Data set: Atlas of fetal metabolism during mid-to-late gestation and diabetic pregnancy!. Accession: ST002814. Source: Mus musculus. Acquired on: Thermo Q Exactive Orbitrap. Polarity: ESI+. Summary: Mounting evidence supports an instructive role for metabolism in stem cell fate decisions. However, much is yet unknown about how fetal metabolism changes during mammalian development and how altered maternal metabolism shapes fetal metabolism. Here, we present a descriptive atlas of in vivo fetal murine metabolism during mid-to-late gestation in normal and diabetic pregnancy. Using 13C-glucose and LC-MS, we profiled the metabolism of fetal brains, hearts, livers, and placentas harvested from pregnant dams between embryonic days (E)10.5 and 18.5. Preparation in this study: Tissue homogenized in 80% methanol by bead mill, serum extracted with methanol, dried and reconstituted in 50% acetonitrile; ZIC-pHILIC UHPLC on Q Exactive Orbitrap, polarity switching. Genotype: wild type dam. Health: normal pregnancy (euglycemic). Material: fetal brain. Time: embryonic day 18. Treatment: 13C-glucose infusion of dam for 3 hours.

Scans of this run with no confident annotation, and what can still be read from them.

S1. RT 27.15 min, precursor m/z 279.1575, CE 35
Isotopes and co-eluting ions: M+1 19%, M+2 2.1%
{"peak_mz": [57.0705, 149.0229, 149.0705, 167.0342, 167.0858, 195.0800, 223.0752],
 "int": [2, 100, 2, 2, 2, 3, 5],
 "assignment": ["", "C8H5O3+", "", "", "", "", ""]}
Which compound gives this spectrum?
Tentatively MEHP, CCCCC(CC)COC(=O)c1ccccc1C(=O)O (C16H22O4, [M+H]+). Likely class: Benzene and substituted derivatives.
Structure candidates for C16H22O4 [M+H]+, most likely first: MEHP, CCCCC(CC)COC(=O)c1ccccc1C(=O)O (64%); Octyl hydrogen phthalate, CCCCCCCCOC(=O)c1ccccc1C(=O)O (4%); something else (32%)

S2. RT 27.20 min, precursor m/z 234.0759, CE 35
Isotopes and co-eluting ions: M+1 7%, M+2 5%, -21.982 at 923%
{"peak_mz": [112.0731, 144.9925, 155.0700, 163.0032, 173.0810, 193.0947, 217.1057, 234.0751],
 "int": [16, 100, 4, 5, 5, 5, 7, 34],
 "assignment": ["C4H11NNaO+", "C3H6NaO3S+ (loss of C4H11NO)", "", "C3H8NaO4S+ (loss of C4H9N)", "", "", "", "C7H17NNaO4S+ precursor"]}
What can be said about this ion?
Tentatively C[N+](C)(CCO)CCCS(=O)(=O)[O-] (C7H17NO4S, [M+Na]+). Likely class: Organic sulfonic acids and derivatives.
Structure candidates for C7H17NO4S [M+Na]+, most likely first: C[N+](C)(CCO)CCCS(=O)(=O)[O-] (58%); something else (42%)

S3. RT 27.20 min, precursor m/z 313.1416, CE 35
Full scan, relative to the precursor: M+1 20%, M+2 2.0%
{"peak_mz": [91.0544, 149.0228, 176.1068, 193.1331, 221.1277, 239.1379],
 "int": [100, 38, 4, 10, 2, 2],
 "assignment": ["C7H7+", "C8H5O3+", "", "", "", ""]}
Identity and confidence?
[M+H]+ of C19H20O4; probably Benzyl butyl phthalate, CCCCOC(=O)c1ccccc1C(=O)OCc1ccccc1 or a near isomer. Likely class: Benzene and substituted derivatives.
Structure candidates for C19H20O4 [M+H]+, most likely first: Benzyl butyl phthalate, CCCCOC(=O)c1ccccc1C(=O)OCc1ccccc1 (86%); something else (14%)

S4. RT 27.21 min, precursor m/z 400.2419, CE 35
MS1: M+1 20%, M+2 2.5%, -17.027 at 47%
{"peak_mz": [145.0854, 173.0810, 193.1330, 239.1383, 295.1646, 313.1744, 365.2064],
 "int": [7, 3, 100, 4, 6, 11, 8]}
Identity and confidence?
Formula candidates: C19H34N3O6+ (95% of fragment height). If right, neutral C19H33N3O6, [M+H]+. Assuming C19H34N3O6+: fragments: 365.2064 C19H29N2O5+, 313.1744 C15H25N2O5+, 295.1646 C15H23N2O4+, 239.1383 C12H19N2O3+, 193.1330 C11H17N2O+, 145.0854 C7H13O3+.

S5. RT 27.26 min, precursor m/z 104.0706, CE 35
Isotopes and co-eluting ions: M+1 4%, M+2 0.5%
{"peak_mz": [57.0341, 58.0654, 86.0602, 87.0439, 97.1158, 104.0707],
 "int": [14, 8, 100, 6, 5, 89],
 "assignment": ["C3H5O+ (loss of CH5NO)", "C3H8N+ (loss of CH2O2)", "C4H8NO+ (loss of H2O)", "C4H7O2+ (loss of NH3)", "", "C4H10NO2+ precursor"]}
What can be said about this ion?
Tentatively 3-aminoisobutanoic acid, CC(CN)C(=O)O (C4H9NO2, [M+H]+).
Structure candidates for C4H9NO2 [M+H]+, most likely first: 3-aminoisobutanoic acid, CC(CN)C(=O)O (62%); something else (38%)

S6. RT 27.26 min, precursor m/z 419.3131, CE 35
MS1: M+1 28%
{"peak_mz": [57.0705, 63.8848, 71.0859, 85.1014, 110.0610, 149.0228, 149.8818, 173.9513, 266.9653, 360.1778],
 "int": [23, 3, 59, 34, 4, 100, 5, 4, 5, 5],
 "assignment": ["C4H9+", "", "C5H11+", "C6H13+", "", "C8H5O3+", "", "", "", ""]}
What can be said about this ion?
Likely formula C26H42O4 ([M+H]+, ion C26H43O4+). Likely class: Benzene and substituted derivatives.
Structure candidates for C26H42O4 [M+H]+, most likely first: Diisononyl phthalate, CC(C)CCCCCCOC(=O)c1ccccc1C(=O)OCCCCCCC(C)C (30%); Bis(3,5,5-trimethylhexyl) phthalate, CC(CCOC(=O)c1ccccc1C(=O)OCCC(C)CC(C)(C)C)CC(C)(C)C (5%); bis(2,4-dimethylheptyl) benzene-1,2-dicarboxylate, CCCC(C)CC(C)COC(=O)c1ccccc1C(=O)OCC(C)CC(C)CCC (3%); something else (62%)

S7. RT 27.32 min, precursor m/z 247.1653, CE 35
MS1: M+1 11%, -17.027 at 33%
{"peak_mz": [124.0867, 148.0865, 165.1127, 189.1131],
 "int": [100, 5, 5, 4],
 "assignment": ["C6H10N3+", "C8H10N3+ (loss of C4H9N3)", "C8H13N4+ (loss of C4H6N2)", ""]}
What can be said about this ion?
Best ion formula, uncertain: C12H19N6+.

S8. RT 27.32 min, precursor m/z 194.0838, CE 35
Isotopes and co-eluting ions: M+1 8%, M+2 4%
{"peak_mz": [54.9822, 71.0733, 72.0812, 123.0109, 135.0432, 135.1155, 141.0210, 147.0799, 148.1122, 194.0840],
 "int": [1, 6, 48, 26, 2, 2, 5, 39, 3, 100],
 "assignment": ["", "", "C4H10N+", "C3H7O3S+ (loss of C4H9N)", "", "", "", "", "", "C7H16NO3S+ precursor"]}
What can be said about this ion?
Likely formula C7H17NO4S ([M+H-H2O]+, ion C7H16NO3S+). This scan alone may not settle the call.
Structure candidates for C7H17NO4S [M+H-H2O]+, most likely first: 3-[2-hydroxypropyl(methyl)amino]propane-1-sulfonic acid, CC(O)CN(C)CCCS(=O)(=O)O (32%); something else (68%)

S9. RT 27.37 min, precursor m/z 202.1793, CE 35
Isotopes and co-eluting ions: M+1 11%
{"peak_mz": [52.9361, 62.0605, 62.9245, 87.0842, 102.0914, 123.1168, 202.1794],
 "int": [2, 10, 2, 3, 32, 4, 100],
 "assignment": ["", "C2H8NO+", "", "", "C5H12NO+", "C9H15+ (loss of C2H9NO2)", "C11H24NO2+ precursor"]}
Identity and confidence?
[M+H]+ of C11H23NO2, probably 4-Hydroxy-1-(2-hydroxyethyl)-2,2,6,6-tetramethylpiperidine, CC1(C)CC(O)CC(C)(C)N1CCO. Likely class: Piperidines.
Structure candidates for C11H23NO2 [M+H]+, most likely first: 4-Hydroxy-1-(2-hydroxyethyl)-2,2,6,6-tetramethylpiperidine, CC1(C)CC(O)CC(C)(C)N1CCO (77%); 1-(2-hydroxyethyl)-2,2,5,6-tetramethylpiperidin-4-ol, CC1C(O)CC(C)(C)N(CCO)C1C (4%); 1-(2-hydroxyethyl)-2,2,5,5-tetramethylpiperidin-4-ol, CC1(C)CN(CCO)C(C)(C)CC1O (4%); something else (15%)

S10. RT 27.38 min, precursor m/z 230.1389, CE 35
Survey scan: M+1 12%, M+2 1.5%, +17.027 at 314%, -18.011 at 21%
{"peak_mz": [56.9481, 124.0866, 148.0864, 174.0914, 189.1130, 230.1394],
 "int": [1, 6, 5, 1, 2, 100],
 "assignment": ["", "C6H10N3+", "C8H10N3+ (loss of C4H6N2)", "", "C10H13N4+ (loss of C2H3N)", "C12H16N5+ precursor"]}
Best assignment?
The ion is C12H16N5+. This scan alone may not settle the call.

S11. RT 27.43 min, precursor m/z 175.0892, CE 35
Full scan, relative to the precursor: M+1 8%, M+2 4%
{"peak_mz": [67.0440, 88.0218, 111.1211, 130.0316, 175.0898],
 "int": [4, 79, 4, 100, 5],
 "assignment": ["", "C3H6NS+ (loss of C4H9NO)", "", "C5H8NOS+ (loss of C2H7N)", "C7H15N2OS+ precursor"]}
Which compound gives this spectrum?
Likely formula C7H14N2OS ([M+H]+, ion C7H15N2OS+).

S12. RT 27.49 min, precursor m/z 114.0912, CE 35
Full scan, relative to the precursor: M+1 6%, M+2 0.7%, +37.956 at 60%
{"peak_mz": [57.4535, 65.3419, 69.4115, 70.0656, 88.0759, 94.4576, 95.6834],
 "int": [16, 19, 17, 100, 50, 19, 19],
 "assignment": ["", "", "", "C4H8N+ (loss of C2H4O)", "C4H10NO+ (loss of C2H2)", "", ""]}
Identity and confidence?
Likely formula C6H11NO ([M+H]+, ion C6H12NO+).
Structure candidates for C6H13NO2 [M+H-H2O]+, most likely first: 4-(2-Hydroxyethyl)morpholine, OCCN1CCOCC1 (16%); something else (84%)

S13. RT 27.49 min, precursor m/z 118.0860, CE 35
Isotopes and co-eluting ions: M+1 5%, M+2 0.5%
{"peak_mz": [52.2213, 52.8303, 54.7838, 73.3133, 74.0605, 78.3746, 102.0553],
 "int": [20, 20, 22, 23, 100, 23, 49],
 "assignment": ["", "", "", "", "C3H8NO+ (loss of C2H4O)", "", "C4H8NO2+ (loss of CH4)"]}
Annotation?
The ion is C5H12NO2+.

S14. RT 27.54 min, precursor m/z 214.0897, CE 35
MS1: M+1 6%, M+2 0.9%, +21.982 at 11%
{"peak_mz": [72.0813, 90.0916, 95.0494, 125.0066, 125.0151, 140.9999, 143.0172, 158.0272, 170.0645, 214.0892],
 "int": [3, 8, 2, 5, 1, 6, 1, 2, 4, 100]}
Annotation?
Best ion formula, uncertain: C7H18NO4S+. What was isolated is the M+2 isotope of that ion.

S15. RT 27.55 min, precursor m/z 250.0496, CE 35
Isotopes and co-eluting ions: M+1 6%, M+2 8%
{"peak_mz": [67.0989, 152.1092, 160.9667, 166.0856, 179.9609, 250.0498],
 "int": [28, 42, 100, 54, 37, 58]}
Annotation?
Best ion formula, uncertain: C7H17KNO4S+. This ion alone may not settle the call.

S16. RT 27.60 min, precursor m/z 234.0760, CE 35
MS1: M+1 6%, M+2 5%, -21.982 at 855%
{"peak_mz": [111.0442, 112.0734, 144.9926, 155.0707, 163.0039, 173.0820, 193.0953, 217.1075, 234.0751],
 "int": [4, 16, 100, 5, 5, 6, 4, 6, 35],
 "assignment": ["C6H7O2+", "C4H11NNaO+", "C3H6NaO3S+ (loss of C4H11NO)", "", "C3H8NaO4S+ (loss of C4H9N)", "", "", "", "C7H17NNaO4S+ precursor"]}
Identity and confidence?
Tentatively C[N+](C)(CCO)CCCS(=O)(=O)[O-] (C7H17NO4S, [M+Na]+). Likely class: Organic sulfonic acids and derivatives.
Structure candidates for C7H17NO4S [M+Na]+, most likely first: C[N+](C)(CCO)CCCS(=O)(=O)[O-] (59%); something else (41%)

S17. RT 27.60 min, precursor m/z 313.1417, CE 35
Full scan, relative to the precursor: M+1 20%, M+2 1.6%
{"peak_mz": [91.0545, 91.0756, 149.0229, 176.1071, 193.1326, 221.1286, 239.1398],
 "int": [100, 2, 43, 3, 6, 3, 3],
 "assignment": ["C7H7+", "", "C8H5O3+", "", "", "", ""]}
What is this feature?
[M+H]+ of C19H20O4; probably Benzyl butyl phthalate, CCCCOC(=O)c1ccccc1C(=O)OCc1ccccc1 or a near isomer. Likely class: Benzene and substituted derivatives.
Structure candidates for C19H20O4 [M+H]+, most likely first: Benzyl butyl phthalate, CCCCOC(=O)c1ccccc1C(=O)OCc1ccccc1 (86%); something else (14%)

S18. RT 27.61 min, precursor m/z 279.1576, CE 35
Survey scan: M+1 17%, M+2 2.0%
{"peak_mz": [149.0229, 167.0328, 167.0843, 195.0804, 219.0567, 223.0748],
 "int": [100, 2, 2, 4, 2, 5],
 "assignment": ["C8H5O3+", "", "", "", "", ""]}
Which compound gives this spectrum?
Tentatively Dibutyl phthalate, CCCCOC(=O)c1ccccc1C(=O)OCCCC or a related isomer (C16H22O4, [M+H]+). Likely class: Benzene and substituted derivatives.
Structure candidates for C16H22O4 [M+H]+, most likely first: Dibutyl phthalate, CCCCOC(=O)c1ccccc1C(=O)OCCCC (66%); Diisobutyl phthalate, CC(C)COC(=O)c1ccccc1C(=O)OCC(C)C (6%); something else (28%)

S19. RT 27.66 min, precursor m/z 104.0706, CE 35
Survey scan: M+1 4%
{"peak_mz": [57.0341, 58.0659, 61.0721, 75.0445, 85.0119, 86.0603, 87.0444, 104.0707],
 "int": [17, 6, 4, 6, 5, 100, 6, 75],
 "assignment": ["C3H5O+ (loss of CH5NO)", "C3H8N+ (loss of CH2O2)", "", "C3H7O2+ (loss of CH3N)", "", "C4H8NO+ (loss of H2O)", "C4H7O2+ (loss of NH3)", "C4H10NO2+ precursor"]}
What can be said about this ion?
Tentatively 3-aminoisobutanoic acid, CC(CN)C(=O)O (C4H9NO2, [M+H]+).
Structure candidates for C4H9NO2 [M+H]+, most likely first: 3-aminoisobutanoic acid, CC(CN)C(=O)O (62%); something else (38%)

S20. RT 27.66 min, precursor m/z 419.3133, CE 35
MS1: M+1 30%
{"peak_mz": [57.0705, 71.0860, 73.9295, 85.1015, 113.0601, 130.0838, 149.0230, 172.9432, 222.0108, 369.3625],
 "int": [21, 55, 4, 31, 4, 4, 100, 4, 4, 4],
 "assignment": ["C4H9+", "C5H11+", "", "C6H13+", "C6H9O2+", "", "C8H5O3+", "", "", ""]}
Identity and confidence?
Likely formula C26H42O4 ([M+H]+, ion C26H43O4+). Likely class: Benzene and substituted derivatives.
Structure candidates for C26H42O4 [M+H]+, most likely first: Diisononyl phthalate, CC(C)CCCCCCOC(=O)c1ccccc1C(=O)OCCCCCCC(C)C (30%); Bis(3,5,5-trimethylhexyl) phthalate, CC(CCOC(=O)c1ccccc1C(=O)OCCC(C)CC(C)(C)C)CC(C)(C)C (5%); bis(2,4-dimethylheptyl) benzene-1,2-dicarboxylate, CCCC(C)CC(C)COC(=O)c1ccccc1C(=O)OCC(C)CC(C)CCC (3%); something else (62%)

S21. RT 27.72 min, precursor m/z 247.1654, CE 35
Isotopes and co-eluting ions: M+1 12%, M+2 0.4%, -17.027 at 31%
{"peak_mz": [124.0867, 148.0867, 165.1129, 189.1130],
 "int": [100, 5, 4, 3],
 "assignment": ["C6H10N3+", "C8H10N3+ (loss of C4H9N3)", "", ""]}
What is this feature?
Best ion formula, uncertain: C12H19N6+.

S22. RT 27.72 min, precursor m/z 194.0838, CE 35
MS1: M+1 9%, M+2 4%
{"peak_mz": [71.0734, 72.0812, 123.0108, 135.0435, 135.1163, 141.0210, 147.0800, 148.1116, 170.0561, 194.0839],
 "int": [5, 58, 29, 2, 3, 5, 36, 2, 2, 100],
 "assignment": ["", "C4H10N+", "C3H7O3S+ (loss of C4H9N)", "", "", "", "", "", "", "C7H16NO3S+ precursor"]}
Which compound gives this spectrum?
Best ion formula, uncertain: C7H16NO3S+.

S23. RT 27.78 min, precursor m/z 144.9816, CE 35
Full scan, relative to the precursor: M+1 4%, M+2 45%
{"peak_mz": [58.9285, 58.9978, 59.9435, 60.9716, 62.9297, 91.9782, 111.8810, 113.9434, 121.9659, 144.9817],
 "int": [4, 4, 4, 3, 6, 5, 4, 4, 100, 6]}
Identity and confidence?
Reads as inorganic or metal-containing ion.

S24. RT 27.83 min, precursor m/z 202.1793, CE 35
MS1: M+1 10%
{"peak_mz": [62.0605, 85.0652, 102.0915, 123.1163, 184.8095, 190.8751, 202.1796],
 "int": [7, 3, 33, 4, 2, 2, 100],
 "assignment": ["C2H8NO+", "C5H9O+", "C5H12NO+", "C9H15+ (loss of C2H9NO2)", "", "", "C11H24NO2+ precursor"]}
Annotation?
[M+H]+ of C11H23NO2, probably 4-Hydroxy-1-(2-hydroxyethyl)-2,2,6,6-tetramethylpiperidine, CC1(C)CC(O)CC(C)(C)N1CCO. Likely class: Piperidines.
Structure candidates for C11H23NO2 [M+H]+, most likely first: 4-Hydroxy-1-(2-hydroxyethyl)-2,2,6,6-tetramethylpiperidine, CC1(C)CC(O)CC(C)(C)N1CCO (78%); 1-(2-hydroxyethyl)-2,2,5,6-tetramethylpiperidin-4-ol, CC1C(O)CC(C)(C)N(CCO)C1C (4%); 1-(2-hydroxyethyl)-2,2,5,5-tetramethylpiperidin-4-ol, CC1(C)CN(CCO)C(C)(C)CC1O (4%); something else (14%)

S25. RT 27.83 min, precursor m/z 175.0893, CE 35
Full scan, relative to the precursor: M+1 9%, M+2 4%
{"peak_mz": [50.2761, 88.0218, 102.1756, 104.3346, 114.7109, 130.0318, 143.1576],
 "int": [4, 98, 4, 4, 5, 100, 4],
 "assignment": ["", "C3H6NS+ (loss of C4H9NO)", "", "", "", "C5H8NOS+ (loss of C2H7N)", ""]}
Best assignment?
Best ion formula, uncertain: C7H15N2OS+.
Structure candidates for C7H14N2OS [M+H]+, most likely first: N,N-dimethylmorpholine-4-carbothioamide, CN(C)C(=S)N1CCOCC1 (35%); something else (65%)

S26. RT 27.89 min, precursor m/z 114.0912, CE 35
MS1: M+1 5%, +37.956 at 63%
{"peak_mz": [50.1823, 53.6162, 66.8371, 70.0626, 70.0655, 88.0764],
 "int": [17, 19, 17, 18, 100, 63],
 "assignment": ["", "", "", "", "C4H8N+ (loss of C2H4O)", "C4H10NO+ (loss of C2H2)"]}
What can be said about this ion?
The ion is C6H12NO+.
Structure candidates for C6H13NO2 [M+H-H2O]+, most likely first: 4-(2-Hydroxyethyl)morpholine, OCCN1CCOCC1 (26%); something else (74%)

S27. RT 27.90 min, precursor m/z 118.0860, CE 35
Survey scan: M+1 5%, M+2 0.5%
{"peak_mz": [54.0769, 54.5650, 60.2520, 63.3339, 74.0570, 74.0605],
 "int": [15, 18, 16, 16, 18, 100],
 "assignment": ["", "", "", "", "", "C3H8NO+ (loss of C2H4O)"]}
What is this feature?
The ion is C5H12NO2+.

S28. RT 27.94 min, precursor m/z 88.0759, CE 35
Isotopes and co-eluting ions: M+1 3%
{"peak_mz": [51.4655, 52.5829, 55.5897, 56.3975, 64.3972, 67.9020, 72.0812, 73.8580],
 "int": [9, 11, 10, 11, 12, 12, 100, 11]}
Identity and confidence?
The ion is C4H10NO+. This scan alone may not settle the call.

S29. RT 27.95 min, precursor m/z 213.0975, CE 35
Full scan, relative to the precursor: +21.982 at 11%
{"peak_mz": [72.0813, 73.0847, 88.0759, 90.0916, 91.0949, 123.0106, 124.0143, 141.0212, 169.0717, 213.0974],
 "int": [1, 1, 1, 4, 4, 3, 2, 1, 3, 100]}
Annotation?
The ion is C7H18NO4S+. Likely class: Organic sulfonic acids and derivatives. What was isolated is the M+1 isotope of that ion.

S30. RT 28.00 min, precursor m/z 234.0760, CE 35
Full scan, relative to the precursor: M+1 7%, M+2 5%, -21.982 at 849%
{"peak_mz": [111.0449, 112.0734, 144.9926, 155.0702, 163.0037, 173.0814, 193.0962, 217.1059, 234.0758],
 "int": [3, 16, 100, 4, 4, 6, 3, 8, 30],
 "assignment": ["", "C4H11NNaO+", "C3H6NaO3S+ (loss of C4H11NO)", "", "C3H8NaO4S+ (loss of C4H9N)", "", "", "", "C7H17NNaO4S+ precursor"]}
Identity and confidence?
Tentatively C[N+](C)(CCO)CCCS(=O)(=O)[O-] (C7H17NO4S, [M+Na]+). Likely class: Organic sulfonic acids and derivatives.
Structure candidates for C7H17NO4S [M+Na]+, most likely first: C[N+](C)(CCO)CCCS(=O)(=O)[O-] (59%); something else (41%)

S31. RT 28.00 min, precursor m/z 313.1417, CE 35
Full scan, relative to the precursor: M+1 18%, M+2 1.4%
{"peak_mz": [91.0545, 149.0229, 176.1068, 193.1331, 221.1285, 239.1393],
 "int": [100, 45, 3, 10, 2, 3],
 "assignment": ["C7H7+", "C8H5O3+", "", "", "", ""]}
Identity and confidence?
[M+H]+ of C19H20O4; probably Benzyl butyl phthalate, CCCCOC(=O)c1ccccc1C(=O)OCc1ccccc1 or a near isomer. Likely class: Benzene and substituted derivatives.
Structure candidates for C19H20O4 [M+H]+, most likely first: Benzyl butyl phthalate, CCCCOC(=O)c1ccccc1C(=O)OCc1ccccc1 (86%); something else (14%)
